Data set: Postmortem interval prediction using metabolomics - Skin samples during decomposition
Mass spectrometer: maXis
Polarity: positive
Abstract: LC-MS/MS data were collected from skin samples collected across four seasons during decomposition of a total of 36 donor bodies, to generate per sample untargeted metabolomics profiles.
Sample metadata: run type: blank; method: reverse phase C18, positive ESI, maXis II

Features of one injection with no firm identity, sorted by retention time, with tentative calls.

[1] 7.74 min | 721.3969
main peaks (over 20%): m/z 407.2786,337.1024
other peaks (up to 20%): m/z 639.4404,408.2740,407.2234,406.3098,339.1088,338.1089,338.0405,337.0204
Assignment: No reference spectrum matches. Formula: undetermined.

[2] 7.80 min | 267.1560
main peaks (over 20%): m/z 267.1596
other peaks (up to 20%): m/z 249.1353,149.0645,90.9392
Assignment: Tentative composition C15H23O4+. A better scan would help confirm this.

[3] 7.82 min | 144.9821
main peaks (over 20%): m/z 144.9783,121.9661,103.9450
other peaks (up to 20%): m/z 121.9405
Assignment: Likely chromium adduct ion: CrC2H7NO3+. A better scan would help confirm this.

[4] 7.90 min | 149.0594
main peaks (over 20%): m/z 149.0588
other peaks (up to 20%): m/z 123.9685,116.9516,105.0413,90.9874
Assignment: Tentative composition C9H9O2+. May be an in-source fragment.

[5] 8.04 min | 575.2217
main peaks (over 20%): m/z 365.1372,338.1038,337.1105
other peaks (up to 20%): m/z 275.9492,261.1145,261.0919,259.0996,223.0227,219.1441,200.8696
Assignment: C31H36NaO9+; most likely C31H36O9 as [M+Na]+. No structure assigned. A better scan would help confirm this.
Assigned peaks: 337.1105 = C20H17O5+ | 261.1145 = C15H17O4+

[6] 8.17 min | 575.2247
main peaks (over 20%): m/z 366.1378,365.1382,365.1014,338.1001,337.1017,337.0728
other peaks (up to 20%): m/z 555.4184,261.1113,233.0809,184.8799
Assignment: C31H36NaO9+; most likely C31H36O9 as [M+Na]+. No structure assigned. A better scan would help confirm this.
Assigned peaks: 337.1017 = C18H18NaO5+ | 337.0728 = C19H13O6+

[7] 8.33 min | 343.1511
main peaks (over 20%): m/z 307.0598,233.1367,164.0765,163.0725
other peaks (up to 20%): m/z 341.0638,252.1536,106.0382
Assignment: Ion formula C20H23O5+; adduct and structure open. A better scan would help confirm this. Some main peaks are unassigned, so the spectrum may be mixed.

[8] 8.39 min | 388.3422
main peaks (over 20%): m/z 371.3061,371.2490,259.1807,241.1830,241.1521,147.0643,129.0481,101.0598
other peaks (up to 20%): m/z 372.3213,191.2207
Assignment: Tentative composition C22H46NO4+. This ion alone may not settle the call.

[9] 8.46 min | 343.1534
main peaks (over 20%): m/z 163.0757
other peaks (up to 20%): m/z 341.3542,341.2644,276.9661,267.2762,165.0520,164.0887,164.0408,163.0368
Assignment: Tentative composition C20H23O5+.
Candidates for C20H22O5 [M+H]+, with the chance of each: Di(propylene glycol) dibenzoate, CC(COCC(C)OC(=O)c1ccccc1)OC(=O)c1ccccc1 (44%) | other (56%)
Assigned peaks: 163.0757 = C10H11O2+

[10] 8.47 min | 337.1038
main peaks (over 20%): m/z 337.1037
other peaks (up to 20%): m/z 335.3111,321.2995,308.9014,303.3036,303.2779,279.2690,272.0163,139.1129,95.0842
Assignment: Ion formula C18H18NaO5+; adduct and structure open. This ion alone may not settle the call.

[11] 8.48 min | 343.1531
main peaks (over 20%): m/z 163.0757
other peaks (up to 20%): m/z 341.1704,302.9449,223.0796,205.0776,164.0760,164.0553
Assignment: Tentatively Di(propylene glycol) dibenzoate, CC(COCC(C)OC(=O)c1ccccc1)OC(=O)c1ccccc1 (C20H22O5, [M+H]+).
Candidates for C20H22O5 [M+H]+, with the chance of each: Di(propylene glycol) dibenzoate, CC(COCC(C)OC(=O)c1ccccc1)OC(=O)c1ccccc1 (65%) | 3-(3-benzoyloxypropoxy)propyl benzoate, O=C(OCCCOCCCOC(=O)c1ccccc1)c1ccccc1 (6%) | other (29%)
Assigned peaks: 163.0757 = C10H11O2+

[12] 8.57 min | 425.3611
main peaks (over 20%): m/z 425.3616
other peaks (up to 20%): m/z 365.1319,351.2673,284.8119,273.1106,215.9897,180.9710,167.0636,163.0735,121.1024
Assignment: Tentative composition C26H49O4+. A better scan would help confirm this.

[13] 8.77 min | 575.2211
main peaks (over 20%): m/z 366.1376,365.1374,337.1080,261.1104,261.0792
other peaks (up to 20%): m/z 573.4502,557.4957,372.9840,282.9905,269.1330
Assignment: C31H36NaO9+; most likely C31H36O9 as [M+Na]+. No structure assigned. A better scan would help confirm this.

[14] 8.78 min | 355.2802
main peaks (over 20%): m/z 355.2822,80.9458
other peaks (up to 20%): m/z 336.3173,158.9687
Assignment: Tentative composition C21H39O4+. A better scan would help confirm this.

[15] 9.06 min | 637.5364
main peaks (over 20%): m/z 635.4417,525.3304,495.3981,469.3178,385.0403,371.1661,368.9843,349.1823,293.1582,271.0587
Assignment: Tentative composition C34H73N2O8+. This ion alone may not settle the call.

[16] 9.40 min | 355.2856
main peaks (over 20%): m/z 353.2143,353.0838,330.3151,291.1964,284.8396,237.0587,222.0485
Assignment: Tentative composition C21H39O4+. A better scan would help confirm this.

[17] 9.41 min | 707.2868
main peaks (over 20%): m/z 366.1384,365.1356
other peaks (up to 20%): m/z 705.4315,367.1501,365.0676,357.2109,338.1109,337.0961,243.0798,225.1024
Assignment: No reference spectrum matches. Formula: undetermined.

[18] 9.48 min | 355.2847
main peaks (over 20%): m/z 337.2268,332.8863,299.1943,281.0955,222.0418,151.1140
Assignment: Tentative composition C21H39O4+. A better scan would help confirm this.

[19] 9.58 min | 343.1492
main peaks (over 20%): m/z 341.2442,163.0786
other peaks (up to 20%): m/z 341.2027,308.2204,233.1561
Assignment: Ion formula C20H23O5+; adduct and structure open. A better scan would help confirm this. Some main peaks are unassigned, so the spectrum may be mixed.

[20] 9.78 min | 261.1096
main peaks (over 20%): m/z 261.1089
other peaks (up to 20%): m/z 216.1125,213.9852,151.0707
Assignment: Ion formula C13H18NaO4+; adduct and structure open. This ion alone may not settle the call.

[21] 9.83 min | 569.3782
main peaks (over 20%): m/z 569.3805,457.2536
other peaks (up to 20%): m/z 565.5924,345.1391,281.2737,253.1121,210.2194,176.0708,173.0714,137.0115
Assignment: Tentative composition C33H54NaO6+. This ion alone may not settle the call.

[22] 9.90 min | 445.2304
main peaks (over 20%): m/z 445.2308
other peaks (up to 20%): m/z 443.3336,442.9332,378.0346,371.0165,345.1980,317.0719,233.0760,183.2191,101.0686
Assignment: Tentative composition C20H39NaO7P+. A better scan would help confirm this.

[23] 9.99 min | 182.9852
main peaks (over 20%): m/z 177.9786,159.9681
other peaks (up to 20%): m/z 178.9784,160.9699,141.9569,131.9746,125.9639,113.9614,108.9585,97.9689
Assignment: Likely inorganic or metal-containing ion.
